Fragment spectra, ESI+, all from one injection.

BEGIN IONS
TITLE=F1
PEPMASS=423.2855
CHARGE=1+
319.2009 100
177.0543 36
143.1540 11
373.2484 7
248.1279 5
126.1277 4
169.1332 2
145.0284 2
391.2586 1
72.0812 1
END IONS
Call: Ranked ion formulas (unconfirmed): C23H39N2O5+, score 0.86. Top candidate: [M+H]+ of C23H38N2O5. If C23H39N2O5+: fragment formulas: 373.2484 C22H33N2O3+, 319.2009 C18H27N2O3+, 248.1279 C14H18NO3+, 143.1540 C8H19N2+, 126.1277 C8H16N+. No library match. Elutes at 286 s.

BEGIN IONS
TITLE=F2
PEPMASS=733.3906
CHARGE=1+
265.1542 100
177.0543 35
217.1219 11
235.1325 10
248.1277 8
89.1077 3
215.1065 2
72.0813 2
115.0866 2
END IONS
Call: Ranked ion formulas (unconfirmed): C38H57N2O12+, score 0.28. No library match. Elutes at 287 s.

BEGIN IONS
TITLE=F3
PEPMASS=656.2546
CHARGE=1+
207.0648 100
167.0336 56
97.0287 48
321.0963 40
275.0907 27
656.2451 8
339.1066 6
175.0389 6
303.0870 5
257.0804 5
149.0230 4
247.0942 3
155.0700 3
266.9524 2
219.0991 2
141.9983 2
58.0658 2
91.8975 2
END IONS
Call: Likely formula C30H38O15 ([M+NH4]+, ion C30H42NO15+). Likely class: Cinnamic acids and derivatives. Elutes at 292 s.
Possible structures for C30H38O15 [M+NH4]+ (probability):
  COc1cc(C=CC(=O)OCC2(O)COC(OCC3OC(OCCc4ccc(O)cc4)C(O)C(O)C3O)C2O)cc(OC)c1O (in silico) 0.12
  COc1cc(C=CC(=O)OCC2(O)COC(OC3C(OCCc4ccc(O)cc4)OC(CO)C(O)C3O)C2O)cc(OC)c1O (in silico) 0.04
  not listed 0.84
Peaks:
  m/z 339.1066 C16H19O8+
  m/z 321.0963 C16H17O7+
  m/z 303.0870 C16H15O6+
  m/z 275.0907 C15H15O5+
  m/z 257.0804 C15H13O4+
  m/z 207.0648 C11H11O4+
  m/z 175.0389 C10H7O3+
  m/z 167.0336 C8H7O4+
  m/z 97.0287 C5H5O2+

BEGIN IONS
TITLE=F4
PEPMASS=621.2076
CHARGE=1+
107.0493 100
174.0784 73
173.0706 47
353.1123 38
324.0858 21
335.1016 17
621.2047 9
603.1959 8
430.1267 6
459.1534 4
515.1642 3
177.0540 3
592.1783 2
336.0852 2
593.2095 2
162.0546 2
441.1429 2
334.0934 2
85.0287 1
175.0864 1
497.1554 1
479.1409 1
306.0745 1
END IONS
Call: Ranked ion formulas (unconfirmed): C32H33N2O11+, score 0.64. Top candidate: [M+H]+ of C32H32N2O11. If C32H33N2O11+: fragment formulas: 603.1959 C32H31N2O10+, 459.1534 C26H23N2O6+, 430.1267 C25H20NO6+, 353.1123 C19H17N2O5+, 335.1016 C19H15N2O4+, 324.0858 C18H14NO5+, 173.0706 C10H9N2O+, 107.0493 C7H7O+. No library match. Elutes at 292 s.

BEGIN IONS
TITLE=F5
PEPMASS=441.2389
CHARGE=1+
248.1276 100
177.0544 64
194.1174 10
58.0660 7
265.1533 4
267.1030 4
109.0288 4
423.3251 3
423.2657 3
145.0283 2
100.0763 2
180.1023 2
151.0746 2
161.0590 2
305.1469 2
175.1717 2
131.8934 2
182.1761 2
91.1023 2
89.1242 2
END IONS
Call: Tentative composition C25H33N2O5+. This scan alone may not settle the call. Elutes at 299 s.
Peaks:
  m/z 248.1276 C14H18NO3+ (C11H15NO2 lost)
  m/z 194.1174 C11H16NO2+
  m/z 58.0660 C3H8N+

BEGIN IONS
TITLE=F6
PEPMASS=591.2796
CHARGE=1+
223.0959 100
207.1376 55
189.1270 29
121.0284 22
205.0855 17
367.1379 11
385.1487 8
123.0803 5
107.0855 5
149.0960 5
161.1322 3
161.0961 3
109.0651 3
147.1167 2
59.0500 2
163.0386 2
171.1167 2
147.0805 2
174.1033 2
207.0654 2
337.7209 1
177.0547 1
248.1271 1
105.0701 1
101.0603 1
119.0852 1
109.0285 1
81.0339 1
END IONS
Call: Likely formula C31H42O11 ([M+H]+, ion C31H43O11+). Elutes at 302 s.
Peaks:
  m/z 385.1487 C18H25O9+
  m/z 367.1379 C18H23O8+
  m/z 223.0959 C12H15O4+
  m/z 207.1376 C13H19O2+
  m/z 205.0855 C12H13O3+
  m/z 189.1270 C13H17O+
  m/z 149.0960 C10H13O+
  m/z 123.0803 C8H11O+
  m/z 121.0284 C7H5O2+
  m/z 107.0855 C8H11+

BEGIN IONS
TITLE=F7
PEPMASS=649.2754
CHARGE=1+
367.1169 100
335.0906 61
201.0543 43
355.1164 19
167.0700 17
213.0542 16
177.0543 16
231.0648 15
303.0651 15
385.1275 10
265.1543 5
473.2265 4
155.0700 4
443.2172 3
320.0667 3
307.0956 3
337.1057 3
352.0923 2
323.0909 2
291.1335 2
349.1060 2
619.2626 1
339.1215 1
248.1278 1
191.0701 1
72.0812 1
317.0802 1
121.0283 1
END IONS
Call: Likely formula C35H40N2O10 ([M+H]+, ion C35H41N2O10+). Elutes at 303 s.
Possible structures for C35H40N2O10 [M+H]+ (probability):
  COc1cc(C=CC(=O)NCCCCNC(=O)C=Cc2cc(OC)c3c(c2)C(CO)C(c2cc(OC)c(O)c(OC)c2)O3)ccc1O (in silico) 0.10
  not listed 0.90
Peaks:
  m/z 473.2265 C25H33N2O7+ (C10H8O3 lost)
  m/z 385.1275 C21H21O7+
  m/z 367.1169 C21H19O6+
  m/z 355.1164 C20H19O6+
  m/z 335.0906 C20H15O5+
  m/z 303.0651 C19H11O4+
  m/z 265.1543 C14H21N2O3+
  m/z 231.0648 C13H11O4+
  m/z 213.0542 C13H9O3+
  m/z 201.0543 C12H9O3+
  m/z 167.0700 C9H11O3+
  m/z 155.0700 C8H11O3+

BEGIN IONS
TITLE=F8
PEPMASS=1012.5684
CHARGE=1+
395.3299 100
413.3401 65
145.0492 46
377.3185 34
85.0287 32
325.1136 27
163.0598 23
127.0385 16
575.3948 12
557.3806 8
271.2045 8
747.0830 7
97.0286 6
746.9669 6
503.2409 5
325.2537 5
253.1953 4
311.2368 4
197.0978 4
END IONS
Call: Likely formula C48H82O21 ([M+NH4]+, ion C48H86NO21+). Elutes at 304 s.
Possible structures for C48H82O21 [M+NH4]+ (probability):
  CC(C)(C=CCC(C)(OC1OC(CO)C(O)C(O)C1O)C1CCC2(C)C1C(O)CC1C3(C)CC(O)C(OC4OC(CO)C(O)C(O)C4OC4OC(CO)C(O)C(O)C4O)C(C)(C)C3CCC12C)OO 0.12
  not listed 0.88
Peaks:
  m/z 575.3948 C34H55O7+
  m/z 503.2409 C31H35O6+
  m/z 413.3401 C28H45O2+
  m/z 395.3299 C28H43O+
  m/z 377.3185 C28H41+
  m/z 325.1136 C12H21O10+
  m/z 271.2045 C19H27O+
  m/z 253.1953 C19H25+
  m/z 163.0598 C6H11O5+
  m/z 145.0492 C6H9O4+
  m/z 127.0385 C6H7O3+
  m/z 97.0286 C5H5O2+
  m/z 85.0287 C4H5O2+

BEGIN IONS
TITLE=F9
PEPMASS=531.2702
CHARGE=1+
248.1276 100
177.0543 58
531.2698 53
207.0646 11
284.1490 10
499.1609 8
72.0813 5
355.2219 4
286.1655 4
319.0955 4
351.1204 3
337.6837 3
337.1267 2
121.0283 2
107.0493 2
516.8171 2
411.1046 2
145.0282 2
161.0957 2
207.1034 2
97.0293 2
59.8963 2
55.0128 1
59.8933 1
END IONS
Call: Low-mass fragments fit 72.0813 C4H10N+. Ranked ion formulas (unconfirmed): C28H39N2O8+, score 0.25. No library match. Elutes at 307 s.

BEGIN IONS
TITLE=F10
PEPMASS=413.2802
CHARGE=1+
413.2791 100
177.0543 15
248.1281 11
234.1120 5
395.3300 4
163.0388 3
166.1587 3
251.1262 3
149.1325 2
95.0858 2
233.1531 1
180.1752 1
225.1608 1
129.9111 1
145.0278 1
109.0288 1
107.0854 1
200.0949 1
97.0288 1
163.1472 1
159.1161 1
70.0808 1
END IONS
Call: Low-mass fragments fit 166.1587 C11H20N+, 159.1161 C12H15+, 149.1325 C11H17+, 109.0288 C6H5O2+, 107.0854 C8H11+, 97.0288 C5H5O2+, 95.0858 C7H11+. Ranked ion formulas (unconfirmed): C25H37N2O3+, score 0.17. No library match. Elutes at 313 s.

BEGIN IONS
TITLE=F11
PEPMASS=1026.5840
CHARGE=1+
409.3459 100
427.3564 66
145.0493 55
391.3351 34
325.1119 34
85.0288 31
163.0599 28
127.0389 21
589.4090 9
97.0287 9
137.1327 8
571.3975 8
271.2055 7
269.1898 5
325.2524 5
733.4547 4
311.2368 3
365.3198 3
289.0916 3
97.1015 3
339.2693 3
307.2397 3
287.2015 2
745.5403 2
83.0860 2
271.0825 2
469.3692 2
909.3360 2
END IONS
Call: Tentative composition C49H88NO21+. Elutes at 314 s.
Peaks:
  m/z 733.4547 C34H69O16+
  m/z 589.4090 C35H57O7+
  m/z 427.3564 C29H47O2+
  m/z 409.3459 C29H45O+
  m/z 391.3351 C29H43+
  m/z 325.2524 C23H33O+
  m/z 325.1119 C12H21O10+
  m/z 271.2055 C19H27O+
  m/z 269.1898 C19H25O+
  m/z 163.0599 C6H11O5+
  m/z 145.0493 C6H9O4+
  m/z 137.1327 C10H17+
  m/z 127.0389 C6H7O3+
  m/z 97.0287 C5H5O2+
  m/z 85.0288 C4H5O2+

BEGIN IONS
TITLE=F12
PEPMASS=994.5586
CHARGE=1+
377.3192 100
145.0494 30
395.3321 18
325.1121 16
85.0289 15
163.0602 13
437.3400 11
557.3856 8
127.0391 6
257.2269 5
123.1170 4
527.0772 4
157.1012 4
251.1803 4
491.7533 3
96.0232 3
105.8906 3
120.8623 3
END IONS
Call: Tentative composition C48H84NO20+. Elutes at 315 s.
Peaks:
  m/z 437.3400 C30H45O2+
  m/z 377.3192 C28H41+
  m/z 325.1121 C12H21O10+
  m/z 257.2269 C19H29+
  m/z 163.0602 C6H11O5+
  m/z 145.0494 C6H9O4+
  m/z 127.0391 C6H7O3+
  m/z 123.1170 C9H15+
  m/z 85.0289 C4H5O2+

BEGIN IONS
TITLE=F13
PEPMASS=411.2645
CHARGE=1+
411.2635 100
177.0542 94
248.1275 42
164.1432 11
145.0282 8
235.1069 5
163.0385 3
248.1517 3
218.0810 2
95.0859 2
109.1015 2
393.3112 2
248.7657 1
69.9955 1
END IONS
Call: Tentative composition C25H35N2O3+. Elutes at 316 s.
Peaks:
  m/z 411.2635 C25H35N2O3+ precursor
  m/z 248.1275 C14H18NO3+ (C11H17N lost)
  m/z 235.1069 C12H15N2O3+ (C13H20 lost)
  m/z 164.1432 C11H18N+
  m/z 145.0282 C9H5O2+

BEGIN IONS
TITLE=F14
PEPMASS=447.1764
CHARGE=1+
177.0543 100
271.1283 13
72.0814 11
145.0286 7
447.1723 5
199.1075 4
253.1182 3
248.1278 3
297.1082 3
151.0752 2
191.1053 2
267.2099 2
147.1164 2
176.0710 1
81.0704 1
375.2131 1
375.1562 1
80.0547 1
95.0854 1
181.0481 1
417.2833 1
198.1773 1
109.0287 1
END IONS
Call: Ranked ion formulas (unconfirmed): C22H27N2O8+, score 0.23. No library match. Elutes at 317 s.

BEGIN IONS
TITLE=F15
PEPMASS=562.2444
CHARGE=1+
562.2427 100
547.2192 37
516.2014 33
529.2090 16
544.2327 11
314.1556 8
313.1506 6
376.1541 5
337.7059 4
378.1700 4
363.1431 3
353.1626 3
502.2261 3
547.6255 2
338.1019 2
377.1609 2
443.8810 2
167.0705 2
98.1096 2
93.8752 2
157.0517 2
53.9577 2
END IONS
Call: Losses from the precursor: H2O to 544.2327, C2H6O to 516.2014. Ranked ion formulas (unconfirmed): C32H36NO8+, score 0.50. Top candidate: [M+H]+ of C32H35NO8. If C32H36NO8+: assigned ions: 544.2327 C32H34NO7+, 516.2014 C30H30NO7+, 378.1700 C23H24NO4+, 376.1541 C23H22NO4+, 363.1431 C19H23O7+, 338.1019 C19H16NO5+, 167.0705 C9H11O3+. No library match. Elutes at 321 s.

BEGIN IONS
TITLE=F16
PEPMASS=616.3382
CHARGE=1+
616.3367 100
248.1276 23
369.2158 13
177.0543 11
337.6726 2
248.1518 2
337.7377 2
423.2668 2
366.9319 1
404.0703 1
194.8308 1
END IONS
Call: Ranked ion formulas (unconfirmed): C36H46N3O6+, score 0.12. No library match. Elutes at 322 s.

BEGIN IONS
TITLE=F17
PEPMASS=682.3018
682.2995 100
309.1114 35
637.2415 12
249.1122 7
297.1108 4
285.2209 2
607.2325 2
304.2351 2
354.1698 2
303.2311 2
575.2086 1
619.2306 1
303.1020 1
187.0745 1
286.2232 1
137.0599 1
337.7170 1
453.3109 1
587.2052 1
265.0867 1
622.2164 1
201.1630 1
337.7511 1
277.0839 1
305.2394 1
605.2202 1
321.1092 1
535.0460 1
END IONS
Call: [M+Na]+ of C36H45N5O5S, probably Beclabuvir, COc1ccc2c(c1)C1CC1(C(=O)N1C3CCC1CN(C)C3)Cn1c-2c(C2CCCCC2)c2ccc(C(=O)NS(=O)(=O)N(C)C)cc21. Elutes at 326 s.
Peaks:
  m/z 682.2995 C36H45N5NaO5S+ precursor
  m/z 607.2325 C33H36N4NaO4S+ (C3H9NO lost)
  m/z 303.2311 C20H31O2+
  m/z 285.2209 C20H29O+

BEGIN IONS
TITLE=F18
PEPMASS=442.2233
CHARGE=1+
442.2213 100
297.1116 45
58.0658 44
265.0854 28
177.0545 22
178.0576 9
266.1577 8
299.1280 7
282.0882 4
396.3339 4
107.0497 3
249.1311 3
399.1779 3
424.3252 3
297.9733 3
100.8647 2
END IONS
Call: Tentative composition C25H32NO6+. This scan alone may not settle the call. Elutes at 327 s.
Peaks:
  m/z 442.2213 C25H32NO6+ precursor
  m/z 299.1280 C18H19O4+ (C7H13NO2 lost)
  m/z 297.1116 C18H17O4+ (C7H15NO2 lost)
  m/z 265.0854 C17H13O3+ (C8H19NO3 lost)
  m/z 107.0497 C7H7O+
  m/z 58.0658 C3H8N+

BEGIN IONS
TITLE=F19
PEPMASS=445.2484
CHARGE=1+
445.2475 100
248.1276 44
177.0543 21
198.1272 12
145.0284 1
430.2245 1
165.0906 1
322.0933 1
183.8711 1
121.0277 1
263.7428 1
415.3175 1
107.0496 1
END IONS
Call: Tentative composition C28H33N2O3+. Likely class: Cinnamic acids and derivatives. Elutes at 329 s.
Peaks:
  m/z 445.2475 C28H33N2O3+ precursor
  m/z 248.1276 C14H18NO3+ (C14H15N lost)
  m/z 198.1272 C14H16N+

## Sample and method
Species: Nandina domestica
Acquired on: Orbitrap Fusion
Setting: botanical garden, adult live plants
Material: stem
Title: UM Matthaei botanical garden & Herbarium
